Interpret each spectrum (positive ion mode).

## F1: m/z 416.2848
89.0599 100 C4H9O2+
133.0861 75
177.1125 23
371.2283 26 C16H35O9+ (C2H7N lost)
416.2863 4 precursor
Assignment: Ion C18H42NO9+, likely [M+NH4]+ of C18H38O9; structure open. Class: Organooxygen compounds. It comes off at 2.4 min.
Possible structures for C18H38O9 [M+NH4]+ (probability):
  3,6,9,12,15,18,21,24-octaoxahexacosan-1-ol, CCOCCOCCOCCOCCOCCOCCOCCOCCO, p=0.41
  other, p=0.59

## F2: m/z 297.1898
59.0497 99 C3H7O+
87.0443 9 C4H7O2+
89.0599 100 C4H9O2+
103.0392 22 C4H7O3+
103.0755 96 C5H11O2+ from *CCOCCOC
133.0861 38
147.1017 14 C7H15O3+ from *CCOCCOCCOC
177.1130 6
Assignment: [M+H]+ of C13H28O7, probably hexaethylene glycol monomethyl ether, COCCOCCOCCOCCOCCOCCO. Class: Organooxygen compounds. It comes off at 2.4 min.
Possible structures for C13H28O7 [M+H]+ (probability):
  hexaethylene glycol monomethyl ether, COCCOCCOCCOCCOCCOCCO, p=0.70
  other, p=0.30

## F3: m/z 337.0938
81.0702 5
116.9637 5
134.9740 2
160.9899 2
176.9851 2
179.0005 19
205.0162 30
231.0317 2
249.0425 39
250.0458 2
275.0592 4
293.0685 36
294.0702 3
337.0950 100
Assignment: By mass alone: 81.0702 C6H9+. Tentative formulas, best first: C13H21O8S+ (score 0.15, explains 87%). It comes off at 2.5 min.

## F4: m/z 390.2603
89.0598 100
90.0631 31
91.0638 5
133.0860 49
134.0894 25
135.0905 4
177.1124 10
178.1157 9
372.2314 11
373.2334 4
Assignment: By mass alone: 89.0598 C4H9O2+. It comes off at 2.5 min.

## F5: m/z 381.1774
59.0497 5 C3H7O+
87.0443 27 C4H7O2+
89.0598 16 C4H9O2+
103.0391 100 C4H7O3+
133.0863 5
147.0654 24 C6H11O4+
191.0919 11 C8H15O5+
Assignment: Ion C16H29O10+, likely [M+H]+ of C16H28O10; structure open. Class: Carboxylic acids and derivatives. It comes off at 2.5 min.
Possible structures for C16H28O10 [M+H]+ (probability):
  1,4,7,10,13,16,19,22-octaoxacyclotetracosane-2,14-dione, O=C1COCCOCCOCCOC(=O)COCCOCCOCCO1, p=0.17
  other, p=0.83

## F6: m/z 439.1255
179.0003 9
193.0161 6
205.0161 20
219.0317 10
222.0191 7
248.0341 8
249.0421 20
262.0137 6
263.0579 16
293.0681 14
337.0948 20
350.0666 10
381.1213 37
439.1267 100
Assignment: Neutral losses: C6H10O4 to 293.0681. It comes off at 2.5 min.

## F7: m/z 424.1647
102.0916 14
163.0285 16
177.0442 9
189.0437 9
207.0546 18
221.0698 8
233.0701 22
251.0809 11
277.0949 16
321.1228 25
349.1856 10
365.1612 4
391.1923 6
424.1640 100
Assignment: By mass alone: 102.0916 C5H12NO+. Tentative formulas, best first: C17H32NO7P2+ (score 0.09, explains 88%). It comes off at 2.5 min.

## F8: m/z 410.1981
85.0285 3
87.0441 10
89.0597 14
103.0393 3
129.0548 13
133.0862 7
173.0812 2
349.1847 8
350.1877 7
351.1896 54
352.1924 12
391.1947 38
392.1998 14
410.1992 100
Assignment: By mass alone: 129.0548 C6H9O3+, 89.0597 C4H9O2+, 87.0441 C4H7O2+, 85.0285 C4H5O2+. It comes off at 2.5 min.

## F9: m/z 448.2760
73.0288 5 C3H5O2+
87.0443 100 C4H7O2+
89.0599 26 C4H9O2+
95.0493 4 C6H7O+
113.0599 14 C6H9O2+
131.0705 15 C6H11O3+
133.0862 14
175.0967 5 C8H15O4+
Assignment: Best ion formula, uncertain: C18H42NO11+. It comes off at 2.5 min.

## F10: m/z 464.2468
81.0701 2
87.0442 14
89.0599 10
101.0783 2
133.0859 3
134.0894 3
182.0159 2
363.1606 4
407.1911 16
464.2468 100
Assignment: By mass alone: 89.0599 C4H9O2+, 87.0442 C4H7O2+, 81.0701 C6H9+. It comes off at 2.5 min.

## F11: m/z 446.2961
59.0497 6 C3H7O+
73.0287 5 C3H5O2+
87.0443 100 C4H7O2+
89.0599 66 C4H9O2+
103.0392 19 C4H7O3+
103.0754 7 C5H11O2+
113.0599 9 C6H9O2+
129.0546 4 C6H9O3+
131.0705 25 C6H11O3+
133.0862 48
175.0969 19 C8H15O4+
177.1127 13
283.1753 12 C12H27O7+
446.2973 6 precursor
Assignment: Ion C19H44NO10+, likely [M+NH4]+ of C19H40O10; structure open. Class: Organooxygen compounds. It comes off at 2.5 min.
Possible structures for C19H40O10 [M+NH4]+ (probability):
  nonaethylene glycol monomethyl ether, COCCOCCOCCOCCOCCOCCOCCOCCOCCO, p=0.30
  CC(O)COCCOCCOCCOCCOCCOCCOCCOCCO, p=0.03
  other, p=0.67

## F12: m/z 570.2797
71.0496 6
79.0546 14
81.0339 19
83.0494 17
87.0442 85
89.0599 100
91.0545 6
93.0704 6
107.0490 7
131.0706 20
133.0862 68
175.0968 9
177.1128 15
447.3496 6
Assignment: By mass alone: 131.0706 C6H11O3+, 107.0490 C7H7O+, 93.0704 C7H9+, 91.0545 C7H7+, 89.0599 C4H9O2+, 87.0442 C4H7O2+, 83.0494 C5H7O+, 81.0339 C5H5O+, 79.0546 C6H7+, 71.0496 C4H7O+. It comes off at 2.6 min.

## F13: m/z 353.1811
59.0497 25 C3H7O+
87.0443 40 C4H7O2+
89.0599 27 C4H9O2+
103.0392 100 C4H7O3+
103.0755 29 C5H11O2+
133.0861 12
147.0656 9 C6H11O4+
Assignment: Ion C15H29O9+, likely [M+H]+ of C15H28O9; structure open. It comes off at 2.6 min.
Possible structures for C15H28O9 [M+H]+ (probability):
  O=C1COCCOCCOCCOCCOCCOCCOCO1 (in silico), p=0.15
  other, p=0.85

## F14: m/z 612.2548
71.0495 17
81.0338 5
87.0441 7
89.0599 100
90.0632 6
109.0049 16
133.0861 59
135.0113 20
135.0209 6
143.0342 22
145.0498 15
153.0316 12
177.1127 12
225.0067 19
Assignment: By mass alone: 145.0498 C6H9O4+, 143.0342 C6H7O4+, 89.0599 C4H9O2+, 87.0441 C4H7O2+, 81.0338 C5H5O+, 71.0495 C4H7O+. It comes off at 2.6 min.

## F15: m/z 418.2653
87.0442 27 C4H7O2+
89.0599 100 C4H9O2+
90.0631 21
91.0639 10
103.0757 4 C5H11O2+
131.0706 13 C6H11O3+
133.0861 38
134.0895 12
135.0905 7
175.0966 5 C8H15O4+
177.1124 8
207.1231 4 C9H19O5+
Assignment: Ion C17H40NO10+, likely [M+NH4]+ of C17H36O10; structure open. It comes off at 2.6 min.
Possible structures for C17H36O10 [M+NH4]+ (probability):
  OCCOCCOCCOCCOCCOCC(O)COCCOCCO (in silico), p=0.05
  OCCOCCOCCOCCOCCOCCOCCOCCOCO (in silico), p=0.04
  COC(O)COCCOCCOCCOCCOCCOCCOCCO, p=0.03
  other, p=0.88

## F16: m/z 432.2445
87.0442 5 C4H7O2+
89.0598 100 C4H9O2+
133.0861 57
177.1124 14
415.2543 7
Assignment: Best ion formula, uncertain: C17H38NO11+. It comes off at 2.6 min.
Possible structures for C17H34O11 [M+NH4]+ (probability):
  O=C(O)OCCOCCOCCOCCOCCOCCOCCOCCO, p=0.49
  other, p=0.51

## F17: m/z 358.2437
59.0497 84 C3H7O+
73.0287 7 C3H5O2+
87.0443 4 C4H7O2+
89.0599 100 C4H9O2+
90.0633 5
103.0755 97 C5H11O2+ from *CCOCCOC
133.0861 55
147.1018 37 C7H15O3+ from *CCOCCOCCOC
177.1126 13
268.0915 7
341.2174 22 C15H33O8+ (NH3 lost)
Assignment: [M+NH4]+ of C15H32O8, probably COCCOCCOCCOCCOCCOCCOCCO. Class: Organooxygen compounds. It comes off at 2.7 min.
Possible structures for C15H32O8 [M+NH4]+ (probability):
  COCCOCCOCCOCCOCCOCCOCCO, p=0.74
  other, p=0.26

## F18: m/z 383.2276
59.0496 16 C3H7O+
73.0288 48 C3H5O2+
84.0446 18
87.0443 100 C4H7O2+
89.0599 83 C4H9O2+
99.0442 11 C5H7O2+
103.0390 6 C4H7O3+
103.0753 5 C5H11O2+
131.0705 15 C6H11O3+
133.0864 35
153.0553 5 C8H9O3+
159.1167 10 C12H15+
175.0607 9 C7H11O5+
175.0971 5 C8H15O4+
Assignment: Best ion formula, uncertain: C17H35O9+. It comes off at 2.7 min.

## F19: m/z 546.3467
70.0655 6 C4H8N+
74.0968 5 C4H12N+
87.0442 13 C4H7O2+
88.0759 82 C4H10NO+
89.0599 100 C4H9O2+
133.0861 59
177.1122 14
459.2813 5 C20H43O11+ (C4H9NO lost)
Assignment: Tentatively NCCOCCOCCOCCOCCOCCOCCOCCOCCOCCOCCOCCO or a related isomer (C24H51NO12, [M+H]+). It comes off at 2.7 min.
Possible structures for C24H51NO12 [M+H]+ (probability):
  NCCOCCOCCOCCOCCOCCOCCOCCOCCOCCOCCOCCO, p=0.35
  other, p=0.65

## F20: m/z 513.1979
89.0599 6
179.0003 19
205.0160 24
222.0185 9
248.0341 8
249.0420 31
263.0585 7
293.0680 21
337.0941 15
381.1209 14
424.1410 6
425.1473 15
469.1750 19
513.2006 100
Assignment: By mass alone: 89.0599 C4H9O2+. Tentative formulas, best first: C25H29N4O8+ (score 0.12, explains 90%). It comes off at 2.7 min.

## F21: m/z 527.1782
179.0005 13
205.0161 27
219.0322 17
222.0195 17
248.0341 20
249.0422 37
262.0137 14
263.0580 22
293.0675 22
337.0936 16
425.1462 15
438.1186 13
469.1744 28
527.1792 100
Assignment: No confident match or formula. It comes off at 2.8 min.

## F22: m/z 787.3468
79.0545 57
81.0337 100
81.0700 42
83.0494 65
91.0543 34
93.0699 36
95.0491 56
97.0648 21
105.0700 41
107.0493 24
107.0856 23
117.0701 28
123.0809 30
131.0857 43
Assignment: By mass alone: 131.0857 C10H11+, 123.0809 C8H11O+, 117.0701 C9H9+, 107.0856 C8H11+, 107.0493 C7H7O+, 105.0700 C8H9+, 97.0648 C6H9O+, 95.0491 C6H7O+, 93.0699 C7H9+, 91.0543 C7H7+, 83.0494 C5H7O+, 81.0700 C6H9+, 81.0337 C5H5O+, 79.0545 C6H7+. It comes off at 2.8 min.

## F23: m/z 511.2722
394.2151 1
452.2185 3
453.2216 1
479.2469 10 C20H40NaO11+ (CH4O lost)
480.2519 1
511.2744 100 precursor
Assignment: Ion C21H44NaO12+, likely [M+Na]+ of C21H44O12; structure open. Class: Organooxygen compounds. This ion alone may not settle the call. It comes off at 2.8 min.

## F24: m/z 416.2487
73.0287 74 C3H5O2+
87.0442 5 C4H7O2+
89.0598 100 C4H9O2+
133.0860 56
177.1124 16
205.1071 5 C9H17O5+
371.2279 10 C16H35O9+ (CH3NO lost)
Assignment: Ion C17H38NO10+, likely [M+NH4]+ of C17H34O10; structure open. Class: Carboxylic acids and derivatives. It comes off at 2.8 min.
Possible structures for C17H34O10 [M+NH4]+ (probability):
  O=COCCOCCOCCOCCOCCOCCOCCOCCO (in silico), p=0.21
  other, p=0.79

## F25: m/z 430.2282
59.0496 5 C3H7O+
73.0288 49 C3H5O2+
87.0442 47 C4H7O2+
89.0598 100 C4H9O2+
103.0390 48 C4H7O3+
131.0701 12 C6H11O3+
133.0861 49
147.0655 5 C6H11O4+
175.0601 6 C7H11O5+
177.1123 10
219.0865 5 C9H15O6+
327.2022 5 C14H31O8+
Assignment: Ion C17H36NO11+, likely [M+NH4]+ of C17H32O11; structure open. It comes off at 2.8 min.

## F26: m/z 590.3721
70.0655 5
74.0968 4
79.0546 6 C6H7+
81.0338 6 C5H5O+
83.0494 7 C5H7O+
87.0442 14 C4H7O2+
88.0758 39
89.0599 100 C4H9O2+
93.0700 4 C7H9+
95.0493 4 C6H7O+
131.0707 4 C6H11O3+
133.0861 60
177.1124 14
Assignment: Best ion formula, uncertain: C26H56NO13+. This scan alone may not settle the call. It comes off at 2.8 min.

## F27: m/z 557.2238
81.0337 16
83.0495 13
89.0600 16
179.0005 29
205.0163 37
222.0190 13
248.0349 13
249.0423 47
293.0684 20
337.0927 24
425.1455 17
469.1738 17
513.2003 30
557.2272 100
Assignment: By mass alone: 89.0600 C4H9O2+, 83.0495 C5H7O+, 81.0337 C5H5O+. It comes off at 2.9 min.

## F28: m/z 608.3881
79.0544 10 C6H7+
81.0337 17 C5H5O+
81.0701 6 C6H9+
83.0493 13 C5H7O+
87.0442 31 C4H7O2+
89.0598 100 C4H9O2+ from *CCOCCO
93.0700 7 C7H9+
95.0493 6 C6H7O+
103.0390 7 C4H7O3+
105.0699 6 C8H9+
131.0703 6 C6H11O3+
131.0856 7 C10H11+
133.0861 56
177.1125 16
Assignment: [M+NH4]+ of C26H54O14, probably HO-PEG13-OH, OCCOCCOCCOCCOCCOCCOCCOCCOCCOCCOCCOCCOCCO. Class: Organooxygen compounds. This scan alone may not settle the call. It comes off at 2.9 min.
Possible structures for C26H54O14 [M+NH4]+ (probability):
  HO-PEG13-OH, OCCOCCOCCOCCOCCOCCOCCOCCOCCOCCOCCOCCOCCO, p=0.74
  other, p=0.26

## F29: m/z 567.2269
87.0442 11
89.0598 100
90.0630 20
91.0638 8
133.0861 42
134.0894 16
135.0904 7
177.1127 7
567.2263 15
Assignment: By mass alone: 89.0598 C4H9O2+, 87.0442 C4H7O2+. Tentative formulas, best first: C24H39O15+ (score 0.17, explains 57%). It comes off at 2.9 min.

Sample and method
Instrument: Q Exactive
Study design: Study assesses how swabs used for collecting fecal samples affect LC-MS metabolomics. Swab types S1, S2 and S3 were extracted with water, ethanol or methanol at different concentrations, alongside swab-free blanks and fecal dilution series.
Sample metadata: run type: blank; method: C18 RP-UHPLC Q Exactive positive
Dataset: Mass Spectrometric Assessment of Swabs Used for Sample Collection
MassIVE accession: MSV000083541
